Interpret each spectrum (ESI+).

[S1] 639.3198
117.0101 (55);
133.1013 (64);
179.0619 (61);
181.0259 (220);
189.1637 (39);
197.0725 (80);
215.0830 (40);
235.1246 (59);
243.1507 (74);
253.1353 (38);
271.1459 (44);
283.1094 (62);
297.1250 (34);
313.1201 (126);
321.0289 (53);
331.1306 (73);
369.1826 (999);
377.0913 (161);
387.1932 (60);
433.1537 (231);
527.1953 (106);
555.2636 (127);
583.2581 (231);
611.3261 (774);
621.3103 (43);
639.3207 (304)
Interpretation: Losses from the precursor: CO to 611.3261, C4H8 to 583.2581. By mass alone: 133.1013 C10H13+. Tentative formulas, best first: C33H53O8P2+ (score 0.44, explains 100%). It comes off at 1278 s.

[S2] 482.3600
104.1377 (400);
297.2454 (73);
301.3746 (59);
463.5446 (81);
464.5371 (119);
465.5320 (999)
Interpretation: Composition C24H53NO6P+; not identified further. A better scan would help confirm this. It comes off at 1315 s.

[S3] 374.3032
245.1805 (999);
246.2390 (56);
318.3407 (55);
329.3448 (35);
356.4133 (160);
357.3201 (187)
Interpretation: Ion formula probably C22H41NNaO2+. Another ion of the same compound would help confirm this. It comes off at 1323 s.

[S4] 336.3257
95.0856 (236) (C7H11+);
97.1013 (160) (C7H13+);
100.0758 (71) (C5H10NO+);
109.1013 (217) (C8H13+);
111.1170 (100) (C8H15+);
114.0914 (107) (C6H12NO+);
121.1012 (116) (C9H13+);
123.1169 (149) (C9H15+);
128.1071 (97) (C7H14NO+);
133.1012 (82) (C10H13+);
135.1168 (108) (C10H15+);
137.1324 (98) (C10H17+);
142.1227 (85) (C8H16NO+);
147.1169 (87) (C11H15+);
149.1324 (88) (C11H17+);
151.1481 (63) (C11H19+);
156.1383 (59) (C9H18NO+);
161.1325 (82) (C12H17+);
163.1481 (57) (C12H19+);
170.1539 (58) (C10H20NO+);
175.1480 (78) (C13H19+);
184.1694 (55) (C11H22NO+);
189.1636 (58);
205.1949 (58) (C15H25+);
240.2320 (57) (C15H30NO+ (C7H12 lost));
301.2889 (583) (C22H37+ (H2O + NH3 lost));
319.2997 (999) (C22H39O+ (NH3 lost));
336.3260 (907) (precursor)
Interpretation: Tentatively the lipid FA 22:2 amide (C22H41NO, [M+H]+). It comes off at 1284 s.

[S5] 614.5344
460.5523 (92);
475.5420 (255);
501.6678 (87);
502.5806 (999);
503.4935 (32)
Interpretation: Reads as inorganic or metal-containing ion. A better scan would help confirm this. It comes off at 1287 s.

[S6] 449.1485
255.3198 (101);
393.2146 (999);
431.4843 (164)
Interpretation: Ion formula probably C19H31O8P2+. A better scan would help confirm this. Much of the strong signal is not assigned to this ion. It comes off at 1312 s.

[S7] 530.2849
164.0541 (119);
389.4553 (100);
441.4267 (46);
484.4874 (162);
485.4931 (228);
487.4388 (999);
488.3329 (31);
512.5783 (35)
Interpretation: Composition C24H46NNaO8P+; not identified further. A better scan would help confirm this. Much of the strong signal is not assigned to this ion. It comes off at 1294 s.

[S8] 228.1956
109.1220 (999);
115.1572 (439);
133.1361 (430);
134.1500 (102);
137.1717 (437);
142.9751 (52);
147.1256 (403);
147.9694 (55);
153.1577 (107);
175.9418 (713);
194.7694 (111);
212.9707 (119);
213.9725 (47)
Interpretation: Composition C13H26NO2+; not identified further. Much of the strong signal is not assigned to this ion. It comes off at 1300 s.

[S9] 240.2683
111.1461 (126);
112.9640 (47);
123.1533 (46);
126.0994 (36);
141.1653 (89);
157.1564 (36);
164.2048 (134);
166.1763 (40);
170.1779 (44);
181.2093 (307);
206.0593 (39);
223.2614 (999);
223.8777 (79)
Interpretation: Ion formula probably C16H34N+. A better scan would help confirm this. Much of the strong signal is not assigned to this ion. It comes off at 1322 s.

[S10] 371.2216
116.9680 (32);
195.0359 (140);
287.1642 (284) (C18H23O3+ (C5H8O lost));
315.1590 (999) (C19H23O4+ (C4H8 lost));
371.2215 (775) (precursor)
Interpretation: Ion formula probably C23H31O4+. It comes off at 1293 s.

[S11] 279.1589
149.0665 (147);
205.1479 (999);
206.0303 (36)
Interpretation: Composition C16H23O4+; not identified further. A better scan would help confirm this. Much of the strong signal is not assigned to this ion. It comes off at 1319 s.

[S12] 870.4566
107.0492 (63) (C7H7O+);
133.0648 (143) (C9H9O+);
135.0804 (999) (C9H11O+);
173.0959 (215) (C12H13O+);
191.1065 (80) (C12H15O2+);
285.1484 (511) (C18H21O3+);
307.2628 (38);
325.1798 (622) (C21H25O3+);
419.2219 (43) (C27H31O4+);
457.2374 (51) (C30H33O4+);
569.2895 (263) (C36H41O6+);
609.3207 (240) (C39H45O6+);
853.4298 (55) (C54H61O9+ (NH3 lost))
Interpretation: Likely formula C54H60O9 ([M+NH4]+, ion C54H64NO9+). Class: Benzene and substituted derivatives. It comes off at 1313 s.
Possible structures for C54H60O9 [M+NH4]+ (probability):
  CC1(C)c2ccc(cc2)OCC(O)COc2ccc(cc2)C(C)(C)c2ccc(cc2)OCC(O)COc2ccc(cc2)C(C)(C)c2ccc(cc2)OCC(O)COc2ccc1cc2 0.16
  CC(C)(c1ccc(O)cc1)c1ccc(OCC(O)COc2ccc(C(C)(C)c3ccc(OCC(O)COc4ccc(C(C)(C)c5ccc(OCC6CO6)cc5)cc4)cc3)cc2)cc1 (in silico) 0.06
  C=C(C)c1ccccc1OCC(O)COc1ccc(C(C)(C)c2ccc(OCC(O)COc3ccc(C(C)(C)c4ccc(OCC(O)COc5ccccc5)cc4)cc3)cc2)cc1 (in silico) 0.03
  other 0.75

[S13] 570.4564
97.1010 (37);
111.1168 (35);
117.0909 (74) (C6H13O2+);
131.0701 (33);
133.0857 (999) (C6H13O3+);
146.9816 (31);
177.1116 (264) (C8H17O4+);
465.2343 (192);
483.2446 (240)
Interpretation: Likely formula C29H60O9 ([M+NH4]+, ion C29H64NO9+). It comes off at 1290 s.
Possible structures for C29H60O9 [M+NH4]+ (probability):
  CCCCCCCCCCCCCOCCOCCOCCOCCOCCOCCOCCOCCO 0.43
  CCCCCCCCCCCC(C)OCCOCCOCCOCCOCCOCCOCCOCCO 0.15
  CC(C)CCCCCCCCCCOCCOCCOCCOCCOCCOCCOCCOCCO 0.05
  other 0.37

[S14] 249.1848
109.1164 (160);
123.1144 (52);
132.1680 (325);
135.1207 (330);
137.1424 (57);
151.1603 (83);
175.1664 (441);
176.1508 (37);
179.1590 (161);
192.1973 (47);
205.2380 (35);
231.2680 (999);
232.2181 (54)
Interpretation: Composition C16H25O2+; not identified further. A better scan would help confirm this. Much of the strong signal is not assigned to this ion. It comes off at 1318 s.

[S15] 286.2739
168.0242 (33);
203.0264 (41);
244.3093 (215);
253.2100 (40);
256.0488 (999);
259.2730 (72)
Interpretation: Composition C17H36NO2+; not identified further. Much of the strong signal is not assigned to this ion. It comes off at 1294 s.

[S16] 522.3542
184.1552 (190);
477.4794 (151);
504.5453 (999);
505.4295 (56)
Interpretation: Composition C26H53NO7P+; not identified further. A better scan would help confirm this. Much of the strong signal is not assigned to this ion. It comes off at 1306 s.

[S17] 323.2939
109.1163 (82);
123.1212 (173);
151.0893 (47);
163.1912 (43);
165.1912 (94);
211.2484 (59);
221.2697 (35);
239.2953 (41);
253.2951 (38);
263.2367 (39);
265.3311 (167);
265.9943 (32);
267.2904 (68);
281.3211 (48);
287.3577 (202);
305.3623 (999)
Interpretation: Composition C21H39O2+; not identified further. A better scan would help confirm this. Much of the strong signal is not assigned to this ion. It comes off at 1315 s.

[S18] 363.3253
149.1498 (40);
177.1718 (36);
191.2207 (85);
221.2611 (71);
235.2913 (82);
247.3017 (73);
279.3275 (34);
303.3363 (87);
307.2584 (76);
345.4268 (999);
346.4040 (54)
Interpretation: Ion formula probably C24H43O2+. A better scan would help confirm this. Much of the strong signal is not assigned to this ion. It comes off at 1277 s.

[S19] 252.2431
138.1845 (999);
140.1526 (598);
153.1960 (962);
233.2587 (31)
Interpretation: Composition C15H30N3+; not identified further. A better scan would help confirm this. Much of the strong signal is not assigned to this ion. It comes off at 1280 s.

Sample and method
Source: Homo sapiens
MS platform: LTQ Orbitrap Velos
Preparation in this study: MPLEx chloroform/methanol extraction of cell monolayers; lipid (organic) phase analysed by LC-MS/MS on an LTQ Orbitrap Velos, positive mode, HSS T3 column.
Material: primary human airway epithelial cells
Method: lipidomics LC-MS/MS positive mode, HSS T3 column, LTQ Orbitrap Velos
Treatment: mock infection
Time: 48 h
Title: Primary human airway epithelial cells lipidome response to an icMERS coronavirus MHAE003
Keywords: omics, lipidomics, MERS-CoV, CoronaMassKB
